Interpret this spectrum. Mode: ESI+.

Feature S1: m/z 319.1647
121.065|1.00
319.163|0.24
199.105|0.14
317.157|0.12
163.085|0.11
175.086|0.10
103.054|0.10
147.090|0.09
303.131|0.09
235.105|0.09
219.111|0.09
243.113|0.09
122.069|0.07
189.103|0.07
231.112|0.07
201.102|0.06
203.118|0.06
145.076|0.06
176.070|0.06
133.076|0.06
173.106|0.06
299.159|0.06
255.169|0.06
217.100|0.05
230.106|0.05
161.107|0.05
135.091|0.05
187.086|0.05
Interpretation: Ranked ion formulas (unconfirmed): C17H23N2O4+ 0.54. If right, neutral C17H22N2O4, [M+H]+. If C17H23N2O4+: fragments: 303.131 C16H19N2O4+, 243.113 C14H15N2O2+, 235.105 C12H15N2O3+, 231.112 C13H15N2O2+, 219.111 C12H15N2O2+, 203.118 C12H15N2O+, 201.102 C12H13N2O+, 199.105 C9H15N2O3+, 189.103 C11H13N2O+, 187.086 C11H11N2O+, 176.070 C10H10NO2+, 175.086 C10H11N2O+, 173.106 C11H13N2+, 163.085 C9H11N2O+, 161.107 C10H13N2+, 147.090 C9H11N2+, 145.076 C9H9N2+, 135.091 C8H11N2+, 133.076 C8H9N2+, 121.065 C8H9O+, 103.054 C8H7+. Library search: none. Elutes at 0.5 min.

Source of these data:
Sample origin: Solanum tuberosum
MS platform: maXis
Preparation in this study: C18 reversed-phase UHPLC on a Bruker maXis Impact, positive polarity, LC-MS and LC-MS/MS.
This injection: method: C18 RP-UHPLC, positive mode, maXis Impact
Project: Food potato 2018
Keywords: Food, potato
Accession: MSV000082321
